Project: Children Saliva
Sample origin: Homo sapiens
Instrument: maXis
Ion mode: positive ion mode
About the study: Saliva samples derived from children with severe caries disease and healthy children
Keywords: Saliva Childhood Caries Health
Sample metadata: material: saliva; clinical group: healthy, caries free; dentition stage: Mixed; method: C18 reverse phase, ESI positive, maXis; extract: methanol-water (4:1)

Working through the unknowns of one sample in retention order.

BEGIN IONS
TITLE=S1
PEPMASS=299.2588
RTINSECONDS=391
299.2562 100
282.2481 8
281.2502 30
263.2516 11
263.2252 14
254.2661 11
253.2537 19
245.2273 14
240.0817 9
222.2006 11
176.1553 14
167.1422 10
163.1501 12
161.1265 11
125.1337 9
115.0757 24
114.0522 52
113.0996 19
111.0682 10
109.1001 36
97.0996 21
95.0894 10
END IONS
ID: Precursor loses CH2O2 to 253.2537, 3 H2O to 245.2273. Main product ions: 253.2537 C17H33O+, 115.0757 C6H11O2+, 109.1001 C8H13+. Composition C18H35O3+; not identified further.

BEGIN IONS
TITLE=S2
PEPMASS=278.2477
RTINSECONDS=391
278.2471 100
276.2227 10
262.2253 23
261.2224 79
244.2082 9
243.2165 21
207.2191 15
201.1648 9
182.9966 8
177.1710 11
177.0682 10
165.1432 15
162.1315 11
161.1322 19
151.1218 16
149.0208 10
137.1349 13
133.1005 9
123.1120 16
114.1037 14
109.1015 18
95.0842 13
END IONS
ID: Assigned ions: 261.2224 C18H29O+, 161.1322 C12H17+, 133.1005 C10H13+, 109.1015 C8H13+. Ion formula probably C18H32NO+.

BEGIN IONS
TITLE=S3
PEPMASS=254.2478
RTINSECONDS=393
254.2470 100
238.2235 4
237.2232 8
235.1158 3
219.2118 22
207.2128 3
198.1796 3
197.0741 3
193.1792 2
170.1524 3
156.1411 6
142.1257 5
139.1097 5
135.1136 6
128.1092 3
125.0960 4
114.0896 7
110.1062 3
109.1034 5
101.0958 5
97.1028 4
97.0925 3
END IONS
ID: Fragments: 219.2118 C16H27+, 125.0960 C8H13O+, 101.0958 C6H13O+. Composition C16H32NO+; not identified further.

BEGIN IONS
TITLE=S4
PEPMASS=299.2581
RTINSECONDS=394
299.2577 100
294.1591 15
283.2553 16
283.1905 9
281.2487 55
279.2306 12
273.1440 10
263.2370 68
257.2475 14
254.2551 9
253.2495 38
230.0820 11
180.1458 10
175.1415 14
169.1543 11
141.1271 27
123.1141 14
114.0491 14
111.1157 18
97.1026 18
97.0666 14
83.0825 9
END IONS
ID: Precursor loses 2 H2O to 263.2370, C2H2O to 257.2475. Composition C18H35O3+; not identified further.

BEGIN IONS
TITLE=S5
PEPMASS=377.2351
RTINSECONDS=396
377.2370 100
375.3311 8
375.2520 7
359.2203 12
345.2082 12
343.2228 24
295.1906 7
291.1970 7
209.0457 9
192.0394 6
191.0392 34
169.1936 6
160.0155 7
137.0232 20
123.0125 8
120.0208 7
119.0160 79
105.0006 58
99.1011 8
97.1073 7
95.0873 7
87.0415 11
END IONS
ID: Precursor loses CH4O to 345.2082. Ion formula probably C19H37O5S+. A better scan would help confirm this.

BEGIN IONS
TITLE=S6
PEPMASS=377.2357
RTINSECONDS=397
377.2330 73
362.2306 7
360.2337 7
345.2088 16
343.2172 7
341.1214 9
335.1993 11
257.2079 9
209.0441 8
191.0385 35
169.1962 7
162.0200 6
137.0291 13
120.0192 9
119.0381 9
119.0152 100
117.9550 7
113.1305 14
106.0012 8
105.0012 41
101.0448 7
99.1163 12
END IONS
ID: Precursor loses CH4O to 345.2088. Ion formula probably C19H37O5S+. A better scan would help confirm this.

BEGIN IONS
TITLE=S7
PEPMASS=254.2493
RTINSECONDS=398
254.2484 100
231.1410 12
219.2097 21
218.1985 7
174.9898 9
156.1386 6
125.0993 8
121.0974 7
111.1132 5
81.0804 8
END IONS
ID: Composition C16H32NO+; not identified further. A better scan would help confirm this.

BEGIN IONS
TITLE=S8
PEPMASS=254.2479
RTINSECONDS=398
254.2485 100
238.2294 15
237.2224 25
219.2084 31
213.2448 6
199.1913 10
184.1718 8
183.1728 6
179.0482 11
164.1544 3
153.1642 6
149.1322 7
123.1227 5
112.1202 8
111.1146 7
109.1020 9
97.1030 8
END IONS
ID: Ion formula probably C16H32NO+. A better scan would help confirm this.

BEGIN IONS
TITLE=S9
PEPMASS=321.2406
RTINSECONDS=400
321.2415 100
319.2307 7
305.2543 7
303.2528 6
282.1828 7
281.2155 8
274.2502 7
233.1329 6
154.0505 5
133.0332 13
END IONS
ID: Composition C18H34NaO3+; not identified further. This ion alone may not settle the call.

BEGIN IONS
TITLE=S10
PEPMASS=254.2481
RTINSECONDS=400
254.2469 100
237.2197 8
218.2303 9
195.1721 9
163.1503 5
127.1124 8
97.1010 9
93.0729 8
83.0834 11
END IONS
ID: Fragments: 237.2197 C16H29O+, 127.1124 C8H15O+, 97.1010 C7H13+. Ion formula probably C16H32NO+.

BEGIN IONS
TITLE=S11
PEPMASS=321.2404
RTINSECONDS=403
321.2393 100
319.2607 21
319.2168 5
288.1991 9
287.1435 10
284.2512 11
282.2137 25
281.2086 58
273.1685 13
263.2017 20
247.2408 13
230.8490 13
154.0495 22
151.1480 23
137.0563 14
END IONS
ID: Precursor loses C2H2O3 to 247.2408. Composition C18H34NaO3+; not identified further. This ion alone may not settle the call.

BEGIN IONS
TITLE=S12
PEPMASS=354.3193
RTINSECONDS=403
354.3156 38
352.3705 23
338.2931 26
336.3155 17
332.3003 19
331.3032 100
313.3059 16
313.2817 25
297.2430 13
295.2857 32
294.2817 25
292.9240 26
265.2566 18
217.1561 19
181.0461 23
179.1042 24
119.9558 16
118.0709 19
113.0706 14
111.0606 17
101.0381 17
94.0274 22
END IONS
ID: Small ions: 113.0706 C5H9N2O+, 101.0381 C8H5+. No confident formula. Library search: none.

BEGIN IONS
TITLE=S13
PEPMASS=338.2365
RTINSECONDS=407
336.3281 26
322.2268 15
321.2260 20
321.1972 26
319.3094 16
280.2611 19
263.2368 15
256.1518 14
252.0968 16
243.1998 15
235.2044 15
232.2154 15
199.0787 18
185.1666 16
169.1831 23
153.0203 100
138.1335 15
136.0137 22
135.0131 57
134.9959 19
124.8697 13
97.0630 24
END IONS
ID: Ion formula probably C16H36NO4S+. A better scan would help confirm this.

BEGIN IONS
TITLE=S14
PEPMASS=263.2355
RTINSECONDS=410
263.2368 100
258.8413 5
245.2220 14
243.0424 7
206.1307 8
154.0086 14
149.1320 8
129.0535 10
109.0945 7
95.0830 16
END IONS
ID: Ion formula probably C18H31O+. A better scan would help confirm this.

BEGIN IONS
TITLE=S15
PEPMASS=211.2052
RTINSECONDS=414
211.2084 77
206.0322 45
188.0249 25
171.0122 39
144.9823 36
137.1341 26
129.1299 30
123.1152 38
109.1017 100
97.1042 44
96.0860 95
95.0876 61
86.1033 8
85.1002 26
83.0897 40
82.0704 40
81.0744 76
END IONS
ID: Small ions: 109.1017 C8H13+, 85.1002 C6H13+. No confident formula. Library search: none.

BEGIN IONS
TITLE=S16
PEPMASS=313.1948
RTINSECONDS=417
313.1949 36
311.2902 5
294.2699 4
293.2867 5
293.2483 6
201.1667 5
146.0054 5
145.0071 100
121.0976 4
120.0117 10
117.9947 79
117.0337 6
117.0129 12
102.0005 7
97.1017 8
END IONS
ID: Small ions: 97.1017 C7H13+. Ranked ion formulas (unconfirmed): C16H29N2O2S+ (71% of fragment height). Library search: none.

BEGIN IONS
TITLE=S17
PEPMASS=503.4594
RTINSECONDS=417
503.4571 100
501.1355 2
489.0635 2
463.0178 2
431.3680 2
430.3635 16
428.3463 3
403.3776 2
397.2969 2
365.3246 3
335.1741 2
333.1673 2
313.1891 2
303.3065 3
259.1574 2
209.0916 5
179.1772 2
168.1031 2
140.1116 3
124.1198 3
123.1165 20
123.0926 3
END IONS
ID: Small ions: 123.1165 C9H15+, 123.0926 C7H11N2+. No confident formula. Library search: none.

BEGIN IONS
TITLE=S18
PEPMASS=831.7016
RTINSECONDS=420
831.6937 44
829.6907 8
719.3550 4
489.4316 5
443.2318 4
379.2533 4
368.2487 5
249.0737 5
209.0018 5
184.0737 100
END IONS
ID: Tentatively the lipid SM 42:1;O3 (C47H95N2O7P, [M+H]+). A better scan would help confirm this.

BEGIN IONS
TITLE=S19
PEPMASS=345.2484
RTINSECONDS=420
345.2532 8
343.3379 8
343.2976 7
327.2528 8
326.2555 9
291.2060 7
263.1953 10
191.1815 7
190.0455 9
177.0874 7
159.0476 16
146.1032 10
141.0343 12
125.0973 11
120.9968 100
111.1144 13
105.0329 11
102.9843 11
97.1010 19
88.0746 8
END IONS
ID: Small ions: 97.1010 C7H13+, 88.0746 C4H10NO+. No confident formula. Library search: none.

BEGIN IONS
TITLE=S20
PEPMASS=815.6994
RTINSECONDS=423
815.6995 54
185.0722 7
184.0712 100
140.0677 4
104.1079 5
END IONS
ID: Composition C47H96N2O6P+; not identified further. A better scan would help confirm this. Much of the strong signal is not assigned to this ion.

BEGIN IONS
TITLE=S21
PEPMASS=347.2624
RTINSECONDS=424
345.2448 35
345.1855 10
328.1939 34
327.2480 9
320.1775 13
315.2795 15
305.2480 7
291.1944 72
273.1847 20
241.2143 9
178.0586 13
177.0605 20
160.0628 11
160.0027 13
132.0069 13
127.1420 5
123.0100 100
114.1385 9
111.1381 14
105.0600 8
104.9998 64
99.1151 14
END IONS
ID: Composition C19H39O3S+; not identified further. A better scan would help confirm this. Much of the strong signal is not assigned to this ion.

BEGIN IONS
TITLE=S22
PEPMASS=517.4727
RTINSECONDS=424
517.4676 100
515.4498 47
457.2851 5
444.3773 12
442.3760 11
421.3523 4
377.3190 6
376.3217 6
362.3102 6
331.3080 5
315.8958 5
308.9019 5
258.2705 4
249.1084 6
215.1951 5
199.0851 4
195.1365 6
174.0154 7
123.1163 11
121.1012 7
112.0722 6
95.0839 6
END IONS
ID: Small ions: 123.1163 C9H15+, 121.1012 C9H13+. No confident formula. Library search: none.
